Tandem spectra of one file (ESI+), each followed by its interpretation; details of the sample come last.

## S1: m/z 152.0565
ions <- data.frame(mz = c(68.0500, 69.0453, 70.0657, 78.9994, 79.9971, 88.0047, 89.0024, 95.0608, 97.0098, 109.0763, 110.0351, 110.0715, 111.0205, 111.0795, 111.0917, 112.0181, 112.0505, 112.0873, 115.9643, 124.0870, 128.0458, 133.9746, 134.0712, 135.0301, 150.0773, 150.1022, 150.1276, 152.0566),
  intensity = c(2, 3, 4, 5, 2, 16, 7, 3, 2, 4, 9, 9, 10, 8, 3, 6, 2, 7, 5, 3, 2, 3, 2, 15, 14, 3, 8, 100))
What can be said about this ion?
Best ion formula, uncertain: C5H6N5O+. Retention 222 s.

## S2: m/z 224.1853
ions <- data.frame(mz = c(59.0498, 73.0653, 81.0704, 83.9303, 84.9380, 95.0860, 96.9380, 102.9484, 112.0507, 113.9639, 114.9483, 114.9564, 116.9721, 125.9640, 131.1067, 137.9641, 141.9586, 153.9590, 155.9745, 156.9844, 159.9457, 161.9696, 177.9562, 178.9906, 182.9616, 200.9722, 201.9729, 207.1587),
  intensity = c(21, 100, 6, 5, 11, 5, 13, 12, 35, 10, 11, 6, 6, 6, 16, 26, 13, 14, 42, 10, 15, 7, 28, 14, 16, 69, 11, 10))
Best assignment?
Likely formula C10H22O4 ([M+NH4]+, ion C10H26NO4+). Some main peaks are unassigned, so the spectrum may be mixed. Retention 223 s.

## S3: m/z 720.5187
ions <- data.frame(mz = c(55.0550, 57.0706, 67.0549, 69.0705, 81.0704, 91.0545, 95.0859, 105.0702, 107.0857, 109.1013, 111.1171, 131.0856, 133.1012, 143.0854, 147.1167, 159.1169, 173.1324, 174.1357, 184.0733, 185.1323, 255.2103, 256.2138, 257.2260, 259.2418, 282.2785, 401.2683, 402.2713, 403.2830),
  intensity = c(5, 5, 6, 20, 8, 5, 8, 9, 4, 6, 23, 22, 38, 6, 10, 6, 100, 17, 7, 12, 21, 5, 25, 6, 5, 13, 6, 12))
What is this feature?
Formula candidates: C45H70NO6+ (90% of fragment height). If C45H70NO6+: main product ions: 401.2683 C25H37O4+, 282.2785 C18H36NO+, 259.2418 C19H31+, 257.2260 C19H29+, 255.2103 C19H27+, 185.1323 C14H17+, 173.1324 C13H17+, 159.1169 C12H15+, 147.1167 C11H15+, 143.0854 C11H11+, 133.1012 C10H13+, 131.0856 C10H11+, 111.1171 C8H15+, 109.1013 C8H13+, 107.0857 C8H11+, 105.0702 C8H9+, 95.0859 C7H11+, 91.0545 C7H7+, 81.0704 C6H9+, 69.0705 C5H9+, 67.0549 C5H7+, 57.0706 C4H9+, 55.0550 C4H7+. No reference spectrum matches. Retention 224 s.

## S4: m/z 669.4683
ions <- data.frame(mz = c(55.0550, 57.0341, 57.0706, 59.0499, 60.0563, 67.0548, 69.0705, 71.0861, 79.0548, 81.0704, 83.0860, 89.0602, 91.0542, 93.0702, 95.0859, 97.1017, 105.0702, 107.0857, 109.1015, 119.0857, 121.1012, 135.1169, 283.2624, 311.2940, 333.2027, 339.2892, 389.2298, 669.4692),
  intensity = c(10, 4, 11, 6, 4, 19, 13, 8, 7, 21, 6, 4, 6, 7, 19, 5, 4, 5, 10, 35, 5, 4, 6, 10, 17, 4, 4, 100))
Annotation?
Best ion formula, uncertain: C39H66NaO7+. Retention 225 s.
Assigned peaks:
669.4692 = precursor
389.2298 = C21H34NaO5+
339.2892 = C21H39O3+
333.2027 = C18H30NaO4+
311.2940 = C20H39O2+
283.2624 = C18H35O2+
135.1169 = C10H15+
121.1012 = C9H13+
119.0857 = C9H11+
109.1015 = C8H13+
107.0857 = C8H11+
105.0702 = C8H9+
97.1017 = C7H13+
95.0859 = C7H11+
93.0702 = C7H9+
91.0542 = C7H7+
83.0860 = C6H11+
81.0704 = C6H9+
79.0548 = C6H7+
71.0861 = C5H11+
69.0705 = C5H9+
67.0548 = C5H7+
59.0499 = C3H7O+
57.0706 = C4H9+
57.0341 = C3H5O+
55.0550 = C4H7+

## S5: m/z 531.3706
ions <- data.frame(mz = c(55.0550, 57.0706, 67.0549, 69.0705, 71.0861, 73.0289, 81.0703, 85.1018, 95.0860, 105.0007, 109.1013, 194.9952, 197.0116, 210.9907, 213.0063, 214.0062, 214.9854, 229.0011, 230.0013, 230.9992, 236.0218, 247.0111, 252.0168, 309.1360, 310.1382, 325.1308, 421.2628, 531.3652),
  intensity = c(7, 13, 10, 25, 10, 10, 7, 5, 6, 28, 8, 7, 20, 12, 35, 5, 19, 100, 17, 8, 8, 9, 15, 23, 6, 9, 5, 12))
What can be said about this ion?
Small ions: 109.1013 C8H13+, 95.0860 C7H11+, 85.1018 C6H13+, 81.0703 C6H9+, 73.0289 C3H5O2+, 71.0861 C5H11+, 69.0705 C5H9+, 67.0549 C5H7+, 57.0706 C4H9+. Formula: undetermined. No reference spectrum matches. Retention 226 s.

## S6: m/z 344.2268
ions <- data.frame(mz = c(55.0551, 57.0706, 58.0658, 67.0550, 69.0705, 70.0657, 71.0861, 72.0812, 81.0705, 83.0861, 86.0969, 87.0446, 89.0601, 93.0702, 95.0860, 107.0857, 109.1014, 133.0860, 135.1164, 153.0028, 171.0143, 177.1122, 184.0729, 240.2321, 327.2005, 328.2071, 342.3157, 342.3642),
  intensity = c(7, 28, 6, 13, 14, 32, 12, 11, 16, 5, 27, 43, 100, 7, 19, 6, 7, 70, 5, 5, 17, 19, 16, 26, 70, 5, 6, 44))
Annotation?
Best ion formula, uncertain: C14H34NO8+. Estimated probability 0.89. Retention 228 s.
Assigned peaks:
327.2005 = C14H31O8+
184.0729 = C9H12O4+•
177.1122 = C8H17O4+
171.0143 = C3H7O8+
153.0028 = C3H5O7+
135.1164 = C10H15+
133.0860 = C6H13O3+
109.1014 = C8H13+
107.0857 = C8H11+
95.0860 = C7H11+
93.0702 = C7H9+
89.0601 = C4H9O2+
87.0446 = C4H7O2+
83.0861 = C6H11+
81.0705 = C6H9+
71.0861 = C5H11+
69.0705 = C5H9+
67.0550 = C5H7+
57.0706 = C4H9+
55.0551 = C4H7+

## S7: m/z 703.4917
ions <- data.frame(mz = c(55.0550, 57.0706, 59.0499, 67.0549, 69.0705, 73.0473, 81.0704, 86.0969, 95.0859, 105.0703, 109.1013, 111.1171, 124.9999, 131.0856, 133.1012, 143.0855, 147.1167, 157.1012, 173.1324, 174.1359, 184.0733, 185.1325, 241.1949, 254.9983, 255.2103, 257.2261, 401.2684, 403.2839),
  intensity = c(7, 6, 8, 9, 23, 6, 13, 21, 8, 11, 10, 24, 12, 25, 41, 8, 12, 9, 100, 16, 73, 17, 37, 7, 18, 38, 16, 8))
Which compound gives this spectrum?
Small ions: 173.1324 C13H17+, 157.1012 C12H13+, 147.1167 C11H15+, 143.0855 C11H11+, 133.1012 C10H13+, 131.0856 C10H11+, 111.1171 C8H15+, 109.1013 C8H13+, 105.0703 C8H9+, 95.0859 C7H11+, 86.0969 C5H12N+, 81.0704 C6H9+, 69.0705 C5H9+, 67.0549 C5H7+, 57.0706 C4H9+, 55.0550 C4H7+. Formula: undetermined. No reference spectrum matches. Retention 228 s.

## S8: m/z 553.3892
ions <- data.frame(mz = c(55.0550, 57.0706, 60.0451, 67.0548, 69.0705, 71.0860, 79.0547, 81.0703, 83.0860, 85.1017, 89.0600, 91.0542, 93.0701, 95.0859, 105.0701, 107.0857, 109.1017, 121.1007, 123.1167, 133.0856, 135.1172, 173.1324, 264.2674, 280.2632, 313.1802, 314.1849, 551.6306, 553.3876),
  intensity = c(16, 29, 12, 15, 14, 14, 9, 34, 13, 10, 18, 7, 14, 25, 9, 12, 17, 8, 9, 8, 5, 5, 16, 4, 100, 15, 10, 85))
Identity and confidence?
Small ions: 123.1167 C9H15+, 121.1007 C9H13+, 109.1017 C8H13+, 107.0857 C8H11+, 105.0701 C8H9+, 95.0859 C7H11+, 93.0701 C7H9+, 91.0542 C7H7+, 89.0600 C4H9O2+, 85.1017 C6H13+, 83.0860 C6H11+, 81.0703 C6H9+, 79.0547 C6H7+, 71.0860 C5H11+, 69.0705 C5H9+, 67.0548 C5H7+, 60.0451 C2H6NO+, 57.0706 C4H9+. Commonly read as 89.0600 (polyethylene glycol unit), though other structures fit. Formula: undetermined. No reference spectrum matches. Retention 229 s.

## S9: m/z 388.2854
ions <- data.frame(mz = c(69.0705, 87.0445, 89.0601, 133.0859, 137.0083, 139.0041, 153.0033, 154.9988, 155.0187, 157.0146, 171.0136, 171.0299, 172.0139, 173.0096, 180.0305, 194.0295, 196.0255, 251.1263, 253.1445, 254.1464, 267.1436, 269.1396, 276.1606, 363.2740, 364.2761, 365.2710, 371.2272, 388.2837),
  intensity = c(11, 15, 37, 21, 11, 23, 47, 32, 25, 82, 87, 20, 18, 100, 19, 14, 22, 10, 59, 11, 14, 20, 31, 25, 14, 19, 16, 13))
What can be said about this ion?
Small ions: 133.0859 C6H13O3+, 89.0601 C4H9O2+, 87.0445 C4H7O2+, 69.0705 C5H9+. Commonly read as 133.0859 (polyethylene glycol unit), 89.0601 (polyethylene glycol unit), though other structures fit. Formula: undetermined. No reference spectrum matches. Retention 229 s.

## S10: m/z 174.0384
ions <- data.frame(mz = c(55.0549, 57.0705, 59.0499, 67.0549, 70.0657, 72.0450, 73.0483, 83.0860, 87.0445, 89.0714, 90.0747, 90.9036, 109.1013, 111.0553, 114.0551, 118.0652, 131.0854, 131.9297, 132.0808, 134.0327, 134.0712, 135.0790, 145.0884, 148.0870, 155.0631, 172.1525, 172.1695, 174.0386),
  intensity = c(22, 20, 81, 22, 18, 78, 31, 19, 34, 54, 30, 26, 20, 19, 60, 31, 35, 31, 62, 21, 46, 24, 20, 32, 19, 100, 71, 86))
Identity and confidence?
Small ions: 114.0551 C5H8NO2+, 111.0553 C5H7N2O+, 87.0445 C4H7O2+, 72.0450 C3H6NO+, 70.0657 C4H8N+, 59.0499 C3H7O+. Commonly read as 70.0657 (proline immonium), though other structures fit. Formula: undetermined. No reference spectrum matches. Retention 229 s.

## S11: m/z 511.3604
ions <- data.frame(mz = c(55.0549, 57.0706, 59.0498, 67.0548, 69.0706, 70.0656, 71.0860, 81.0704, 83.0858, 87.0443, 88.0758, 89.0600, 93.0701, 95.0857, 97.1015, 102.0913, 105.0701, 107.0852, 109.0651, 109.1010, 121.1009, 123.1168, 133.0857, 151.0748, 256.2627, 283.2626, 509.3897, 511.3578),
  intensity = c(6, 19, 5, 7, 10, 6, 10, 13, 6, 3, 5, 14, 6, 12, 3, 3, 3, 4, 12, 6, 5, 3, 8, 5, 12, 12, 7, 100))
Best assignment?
Small ions: 123.1168 C9H15+, 121.1009 C9H13+, 109.1010 C8H13+, 109.0651 C7H9O+, 107.0852 C8H11+, 105.0701 C8H9+, 102.0913 C5H12NO+, 97.1015 C7H13+, 95.0857 C7H11+, 93.0701 C7H9+, 89.0600 C4H9O2+, 88.0758 C4H10NO+, 87.0443 C4H7O2+, 83.0858 C6H11+, 81.0704 C6H9+, 71.0860 C5H11+, 70.0656 C4H8N+, 69.0706 C5H9+, 67.0548 C5H7+, 59.0498 C3H7O+, 57.0706 C4H9+, 55.0549 C4H7+. Commonly read as 89.0600 (polyethylene glycol unit), 70.0656 (proline immonium), though other structures fit. Formula: undetermined. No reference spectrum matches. Retention 230 s.

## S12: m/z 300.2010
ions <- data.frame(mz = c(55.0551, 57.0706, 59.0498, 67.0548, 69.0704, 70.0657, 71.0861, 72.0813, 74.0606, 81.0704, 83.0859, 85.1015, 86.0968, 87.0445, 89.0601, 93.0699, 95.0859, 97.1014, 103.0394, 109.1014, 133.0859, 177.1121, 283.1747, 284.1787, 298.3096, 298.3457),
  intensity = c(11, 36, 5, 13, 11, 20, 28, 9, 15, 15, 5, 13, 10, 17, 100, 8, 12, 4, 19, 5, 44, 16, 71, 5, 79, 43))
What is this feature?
Best ion formula, uncertain: C12H30NO7+. A better scan would help confirm this. Estimated probability 0.83. Retention 230 s.
Candidates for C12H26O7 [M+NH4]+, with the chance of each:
Hexaethylene glycol, OCCOCCOCCOCCOCCOCCO, p=25%
something else, p=75%
Assigned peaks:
283.1747 = C12H27O7+
133.0859 = C6H13O3+
109.1014 = C8H13+
103.0394 = C4H7O3+
97.1014 = C7H13+
95.0859 = C7H11+
93.0699 = C7H9+
89.0601 = C4H9O2+
87.0445 = C4H7O2+
86.0968 = C5H12N+
85.1015 = C6H13+
83.0859 = C6H11+
81.0704 = C6H9+
74.0606 = C3H8NO+
72.0813 = C4H10N+
71.0861 = C5H11+
70.0657 = C4H8N+
69.0704 = C5H9+
67.0548 = C5H7+
59.0498 = C3H7O+
57.0706 = C4H9+
55.0551 = C4H7+

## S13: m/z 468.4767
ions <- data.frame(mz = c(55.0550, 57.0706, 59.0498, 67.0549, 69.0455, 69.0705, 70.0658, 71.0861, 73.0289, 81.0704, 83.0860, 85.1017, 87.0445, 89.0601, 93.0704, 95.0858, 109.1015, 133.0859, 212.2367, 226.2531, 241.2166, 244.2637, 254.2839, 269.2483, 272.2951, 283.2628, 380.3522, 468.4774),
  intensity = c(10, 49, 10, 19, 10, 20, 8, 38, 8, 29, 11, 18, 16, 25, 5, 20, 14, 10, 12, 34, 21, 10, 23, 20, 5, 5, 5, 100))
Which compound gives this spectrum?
Small ions: 133.0859 C6H13O3+, 109.1015 C8H13+, 95.0858 C7H11+, 93.0704 C7H9+, 89.0601 C4H9O2+, 87.0445 C4H7O2+, 85.1017 C6H13+, 83.0860 C6H11+, 81.0704 C6H9+, 73.0289 C3H5O2+, 71.0861 C5H11+, 70.0658 C4H8N+, 69.0705 C5H9+, 69.0455 C3H5N2+, 67.0549 C5H7+, 59.0498 C3H7O+, 57.0706 C4H9+. Commonly read as 133.0859 (polyethylene glycol unit), 89.0601 (polyethylene glycol unit), 70.0658 (proline immonium), though other structures fit. Formula: undetermined. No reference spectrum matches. Retention 231 s.

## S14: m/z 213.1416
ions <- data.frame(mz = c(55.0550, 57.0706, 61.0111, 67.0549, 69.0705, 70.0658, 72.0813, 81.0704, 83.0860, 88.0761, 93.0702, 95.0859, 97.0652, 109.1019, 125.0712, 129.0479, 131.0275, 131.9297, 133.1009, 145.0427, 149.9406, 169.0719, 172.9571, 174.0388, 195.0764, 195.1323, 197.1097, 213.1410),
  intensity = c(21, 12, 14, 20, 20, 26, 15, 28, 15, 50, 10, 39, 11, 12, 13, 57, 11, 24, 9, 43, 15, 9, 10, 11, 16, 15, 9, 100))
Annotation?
Losses from the precursor: H2O to 195.1323. Small ions: 109.1019 C8H13+, 95.0859 C7H11+, 93.0702 C7H9+, 83.0860 C6H11+, 81.0704 C6H9+, 72.0813 C4H10N+, 70.0658 C4H8N+, 69.0705 C5H9+, 67.0549 C5H7+, 57.0706 C4H9+, 55.0550 C4H7+. Commonly read as 70.0658 (proline immonium), though other structures fit. Formula: undetermined. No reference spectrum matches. Retention 233 s.

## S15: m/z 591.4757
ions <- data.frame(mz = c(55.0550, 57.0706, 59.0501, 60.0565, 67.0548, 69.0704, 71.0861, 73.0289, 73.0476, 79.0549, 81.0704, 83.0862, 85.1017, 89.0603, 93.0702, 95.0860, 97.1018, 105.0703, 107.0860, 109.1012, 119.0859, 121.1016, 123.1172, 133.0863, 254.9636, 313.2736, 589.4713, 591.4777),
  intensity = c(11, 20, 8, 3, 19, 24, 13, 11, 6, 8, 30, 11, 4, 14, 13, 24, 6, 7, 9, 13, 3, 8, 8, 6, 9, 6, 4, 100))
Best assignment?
Small ions: 133.0863 C6H13O3+, 123.1172 C9H15+, 121.1016 C9H13+, 119.0859 C9H11+, 109.1012 C8H13+, 107.0860 C8H11+, 105.0703 C8H9+, 97.1018 C7H13+, 95.0860 C7H11+, 93.0702 C7H9+, 89.0603 C4H9O2+, 85.1017 C6H13+, 83.0862 C6H11+, 81.0704 C6H9+, 79.0549 C6H7+, 73.0289 C3H5O2+, 71.0861 C5H11+, 69.0704 C5H9+, 67.0548 C5H7+, 57.0706 C4H9+. Commonly read as 133.0863 (polyethylene glycol unit), 89.0603 (polyethylene glycol unit), though other structures fit. Formula: undetermined. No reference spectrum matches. Retention 233 s.

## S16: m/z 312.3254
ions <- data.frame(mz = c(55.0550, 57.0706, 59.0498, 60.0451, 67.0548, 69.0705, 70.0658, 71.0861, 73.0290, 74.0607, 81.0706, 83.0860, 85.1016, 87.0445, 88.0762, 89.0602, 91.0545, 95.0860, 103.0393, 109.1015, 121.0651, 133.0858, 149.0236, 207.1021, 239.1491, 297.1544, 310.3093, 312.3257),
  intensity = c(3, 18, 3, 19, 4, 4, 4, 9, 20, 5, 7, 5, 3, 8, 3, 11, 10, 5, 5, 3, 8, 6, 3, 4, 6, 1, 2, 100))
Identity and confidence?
Likely formula C20H41NO ([M+H]+, ion C20H42NO+). A better scan would help confirm this. Estimated probability 0.82. Retention 234 s.
Assigned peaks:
312.3257 = precursor
109.1015 = C8H13+
95.0860 = C7H11+
88.0762 = C4H10NO+
85.1016 = C6H13+
83.0860 = C6H11+
81.0706 = C6H9+
74.0607 = C3H8NO+
71.0861 = C5H11+
70.0658 = C4H8N+
69.0705 = C5H9+
67.0548 = C5H7+
60.0451 = C2H6NO+
59.0498 = C3H7O+
57.0706 = C4H9+
55.0550 = C4H7+

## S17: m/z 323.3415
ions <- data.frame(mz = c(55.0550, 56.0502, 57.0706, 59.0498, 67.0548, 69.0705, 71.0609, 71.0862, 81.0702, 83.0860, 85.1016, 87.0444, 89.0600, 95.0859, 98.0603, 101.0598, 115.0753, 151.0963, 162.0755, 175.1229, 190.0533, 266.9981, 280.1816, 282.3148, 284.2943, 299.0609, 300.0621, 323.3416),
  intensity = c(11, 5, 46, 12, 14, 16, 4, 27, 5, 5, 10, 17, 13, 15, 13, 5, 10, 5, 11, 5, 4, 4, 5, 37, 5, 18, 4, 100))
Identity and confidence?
Small ions: 115.0753 C6H11O2+, 101.0598 C5H9O2+, 98.0603 C5H8NO+, 95.0859 C7H11+, 89.0600 C4H9O2+, 87.0444 C4H7O2+, 85.1016 C6H13+, 83.0860 C6H11+, 81.0702 C6H9+, 71.0862 C5H11+, 71.0609 C3H7N2+, 69.0705 C5H9+, 67.0548 C5H7+, 59.0498 C3H7O+, 57.0706 C4H9+, 55.0550 C4H7+. Commonly read as 89.0600 (polyethylene glycol unit), though other structures fit. Formula: undetermined. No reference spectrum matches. Retention 236 s.

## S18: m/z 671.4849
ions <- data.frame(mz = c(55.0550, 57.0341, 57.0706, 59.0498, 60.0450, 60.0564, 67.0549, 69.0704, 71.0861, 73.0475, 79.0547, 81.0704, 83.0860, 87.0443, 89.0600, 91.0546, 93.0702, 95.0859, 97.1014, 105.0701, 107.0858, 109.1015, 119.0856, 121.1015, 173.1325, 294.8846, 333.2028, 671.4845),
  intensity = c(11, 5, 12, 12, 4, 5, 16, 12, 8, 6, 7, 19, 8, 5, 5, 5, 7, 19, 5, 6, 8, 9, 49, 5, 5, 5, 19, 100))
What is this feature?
Best ion formula, uncertain: C39H68NaO7+. Retention 236 s.
Assigned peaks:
671.4845 = precursor
333.2028 = C18H30NaO4+
173.1325 = C13H17+
121.1015 = C9H13+
119.0856 = C9H11+
109.1015 = C8H13+
107.0858 = C8H11+
105.0701 = C8H9+
97.1014 = C7H13+
95.0859 = C7H11+
93.0702 = C7H9+
91.0546 = C7H7+
87.0443 = C4H7O2+
83.0860 = C6H11+
81.0704 = C6H9+
79.0547 = C6H7+
71.0861 = C5H11+
69.0704 = C5H9+
67.0549 = C5H7+
59.0498 = C3H7O+
57.0706 = C4H9+
57.0341 = C3H5O+
55.0550 = C4H7+

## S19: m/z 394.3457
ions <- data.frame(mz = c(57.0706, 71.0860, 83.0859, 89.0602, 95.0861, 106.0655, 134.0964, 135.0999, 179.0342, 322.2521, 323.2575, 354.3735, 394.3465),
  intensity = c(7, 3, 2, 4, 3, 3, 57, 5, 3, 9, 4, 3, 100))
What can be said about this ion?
Likely DODPA, CC(C)(C)CC(C)(C)c1ccc(Nc2ccc(C(C)(C)CC(C)(C)C)cc2)cc1 or a close isomer (C28H43N, [M+H]+). Class: Benzene and substituted derivatives. Estimated probability 0.77. Retention 236 s.
Candidates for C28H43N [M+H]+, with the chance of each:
DODPA, CC(C)(C)CC(C)(C)c1ccc(Nc2ccc(C(C)(C)CC(C)(C)C)cc2)cc1, p=37%
something else, p=63%
Assigned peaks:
394.3465 = precursor
322.2521 = C23H32N+
134.0964 = C9H12N+
106.0655 = C7H8N+
95.0861 = C7H11+
83.0859 = C6H11+
71.0860 = C5H11+
57.0706 = C4H9+

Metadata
Acquired on: Q Exactive
This injection: run type: blank; method: C8 column, positive mode, Q Exactive
Data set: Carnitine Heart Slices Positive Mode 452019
